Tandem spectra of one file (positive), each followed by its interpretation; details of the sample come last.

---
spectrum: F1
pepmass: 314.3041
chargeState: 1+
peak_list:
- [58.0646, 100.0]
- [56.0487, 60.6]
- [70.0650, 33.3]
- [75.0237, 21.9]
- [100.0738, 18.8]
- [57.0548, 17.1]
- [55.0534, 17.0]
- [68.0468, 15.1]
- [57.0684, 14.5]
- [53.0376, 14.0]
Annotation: Peaks explained: 100.0738 C5H10NO+, 70.0650 C4H8N+, 58.0646 C3H8N+, 56.0487 C3H6N+. Tentative composition C19H40NO2+. Retention 2.5 min.

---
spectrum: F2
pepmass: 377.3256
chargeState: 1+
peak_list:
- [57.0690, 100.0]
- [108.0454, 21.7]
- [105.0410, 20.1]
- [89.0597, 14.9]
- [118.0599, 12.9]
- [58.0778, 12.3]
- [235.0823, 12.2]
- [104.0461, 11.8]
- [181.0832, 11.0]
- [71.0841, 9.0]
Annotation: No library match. Formula candidates: C21H45O5+, score 0.23; C22H41N4O+, score 0.09. By mass alone: 89.0597 C4H9O2+, 71.0841 C5H11+, 57.0690 C4H9+. Retention 2.3 min.

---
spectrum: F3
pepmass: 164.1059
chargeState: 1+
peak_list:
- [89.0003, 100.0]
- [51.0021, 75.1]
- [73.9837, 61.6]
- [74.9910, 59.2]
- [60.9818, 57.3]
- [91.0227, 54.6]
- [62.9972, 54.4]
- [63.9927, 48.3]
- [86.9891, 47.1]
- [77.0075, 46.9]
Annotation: Ion formula C10H14NO+; adduct and structure open. This scan alone may not settle the call. Some main peaks are unassigned, so the spectrum may be mixed. Retention 1.8 min.

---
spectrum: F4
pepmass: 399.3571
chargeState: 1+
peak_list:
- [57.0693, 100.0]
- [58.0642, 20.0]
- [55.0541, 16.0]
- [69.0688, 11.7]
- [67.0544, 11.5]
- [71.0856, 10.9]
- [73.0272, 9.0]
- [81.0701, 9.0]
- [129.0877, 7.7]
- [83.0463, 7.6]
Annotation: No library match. Formula candidates: C23H47N2O3+, score 0.42. By mass alone: 69.0688 C5H9+, 67.0544 C5H7+, 58.0642 C3H8N+, 57.0693 C4H9+, 55.0541 C4H7+. Retention 2.9 min.

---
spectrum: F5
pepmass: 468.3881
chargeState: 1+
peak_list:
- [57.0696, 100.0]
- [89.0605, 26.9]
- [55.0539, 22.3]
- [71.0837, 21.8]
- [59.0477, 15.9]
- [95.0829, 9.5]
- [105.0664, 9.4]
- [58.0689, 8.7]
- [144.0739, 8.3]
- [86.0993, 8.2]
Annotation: Tentatively Hexaethylene glycol monododecyl ether, CCCCCCCCCCCCOCCOCCOCCOCCOCCOCCO or a related isomer (C24H50O7, [M+NH4]+). Retention 2.2 min.
Chance of each structure for C24H50O7 [M+NH4]+: 0.68 Hexaethylene glycol monododecyl ether, CCCCCCCCCCCCOCCOCCOCCOCCOCCOCCO; 0.32 none of these

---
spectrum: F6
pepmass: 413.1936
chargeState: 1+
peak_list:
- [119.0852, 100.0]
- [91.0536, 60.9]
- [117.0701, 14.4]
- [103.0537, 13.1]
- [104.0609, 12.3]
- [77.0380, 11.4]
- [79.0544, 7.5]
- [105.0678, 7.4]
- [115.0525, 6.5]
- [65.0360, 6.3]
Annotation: Fragment formulas: 119.0852 C9H11+, 117.0701 C9H9+, 103.0537 C8H7+, 91.0536 C7H7+, 79.0544 C6H7+, 77.0380 C6H5+. Tentative composition C24H29O6+. Retention 2.2 min.

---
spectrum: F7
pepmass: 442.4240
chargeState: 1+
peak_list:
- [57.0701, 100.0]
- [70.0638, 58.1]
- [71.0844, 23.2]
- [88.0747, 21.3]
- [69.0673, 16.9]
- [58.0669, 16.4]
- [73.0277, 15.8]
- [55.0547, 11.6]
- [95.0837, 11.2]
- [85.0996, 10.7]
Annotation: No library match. Formula candidates: C27H56NO3+, score 0.71. The first would be C27H55NO3 as [M+H]+. By mass alone: 88.0747 C4H10NO+, 73.0277 C3H5O2+, 71.0844 C5H11+, 70.0638 C4H8N+, 57.0701 C4H9+. Possible markers: 70.0638 (proline immonium). Retention 3.5 min.

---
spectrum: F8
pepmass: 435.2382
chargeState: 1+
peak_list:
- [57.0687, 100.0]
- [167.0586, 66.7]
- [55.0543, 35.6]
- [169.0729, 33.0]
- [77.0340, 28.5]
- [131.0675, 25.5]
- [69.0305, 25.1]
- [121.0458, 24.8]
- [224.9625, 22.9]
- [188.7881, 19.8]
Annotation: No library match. No confident formula. By mass alone: 57.0687 C4H9+, 55.0543 C4H7+. Retention 2.3 min.

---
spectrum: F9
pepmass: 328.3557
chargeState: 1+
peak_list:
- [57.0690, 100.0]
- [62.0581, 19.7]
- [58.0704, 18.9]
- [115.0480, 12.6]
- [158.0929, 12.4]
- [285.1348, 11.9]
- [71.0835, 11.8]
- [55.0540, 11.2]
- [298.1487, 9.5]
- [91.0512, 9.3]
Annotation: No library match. No confident formula. By mass alone: 57.0690 C4H9+, 55.0540 C4H7+. Retention 2.8 min.

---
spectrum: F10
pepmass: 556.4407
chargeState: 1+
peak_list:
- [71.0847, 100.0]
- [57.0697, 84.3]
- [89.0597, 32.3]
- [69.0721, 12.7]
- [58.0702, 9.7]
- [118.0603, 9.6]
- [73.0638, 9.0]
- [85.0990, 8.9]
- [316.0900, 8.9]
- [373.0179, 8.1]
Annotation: Tentatively Octaethylene glycol monododecyl ether, CCCCCCCCCCCCOCCOCCOCCOCCOCCOCCOCCOCCO or a related isomer (C28H58O9, [M+NH4]+). Retention 2.2 min.
Chance of each structure for C28H58O9 [M+NH4]+: 0.69 Octaethylene glycol monododecyl ether, CCCCCCCCCCCCOCCOCCOCCOCCOCCOCCOCCOCCO; 0.03 CCCCCCCCCCOCCOCCOCCOCCOCCOCCOCCOCCOCC; 0.28 none of these

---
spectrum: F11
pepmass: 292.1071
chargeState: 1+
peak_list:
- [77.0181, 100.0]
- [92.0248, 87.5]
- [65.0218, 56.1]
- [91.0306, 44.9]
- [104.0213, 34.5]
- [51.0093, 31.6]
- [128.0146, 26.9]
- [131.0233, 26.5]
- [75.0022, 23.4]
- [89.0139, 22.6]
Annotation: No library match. No confident formula. Retention 1.6 min.

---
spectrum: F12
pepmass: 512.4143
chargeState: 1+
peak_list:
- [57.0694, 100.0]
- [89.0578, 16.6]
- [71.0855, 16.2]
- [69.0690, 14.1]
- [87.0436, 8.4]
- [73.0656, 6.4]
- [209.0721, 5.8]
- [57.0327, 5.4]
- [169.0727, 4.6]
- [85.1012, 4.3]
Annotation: Ion C26H58NO8+, likely [M+NH4]+ of C26H54O8; structure open. Retention 2.2 min.
Chance of each structure for C26H54O8 [M+NH4]+: 0.44 Dodecylheptaglycol, CCCCCCCCCCCCOCCOCCOCCOCCOCCOCCOCCO; 0.56 none of these

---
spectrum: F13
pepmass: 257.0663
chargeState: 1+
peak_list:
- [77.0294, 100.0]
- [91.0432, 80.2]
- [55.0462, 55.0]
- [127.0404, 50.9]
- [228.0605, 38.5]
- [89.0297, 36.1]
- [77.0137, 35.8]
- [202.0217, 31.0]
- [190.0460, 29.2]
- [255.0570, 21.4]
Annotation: Ion formula C15H10N2NaO+; adduct and structure open. This ion alone may not settle the call. Some main peaks are unassigned, so the spectrum may be mixed. Retention 1.7 min.

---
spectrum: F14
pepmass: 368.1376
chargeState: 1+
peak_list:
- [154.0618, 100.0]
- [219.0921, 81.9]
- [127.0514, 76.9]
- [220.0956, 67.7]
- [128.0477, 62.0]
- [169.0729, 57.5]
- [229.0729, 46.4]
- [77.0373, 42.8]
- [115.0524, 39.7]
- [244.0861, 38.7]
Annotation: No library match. No confident formula. Retention 1.6 min.

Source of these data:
Organism or sample type: Antarctic bacteria
Instrument: Agilent QTOF
Medium: M2
Project: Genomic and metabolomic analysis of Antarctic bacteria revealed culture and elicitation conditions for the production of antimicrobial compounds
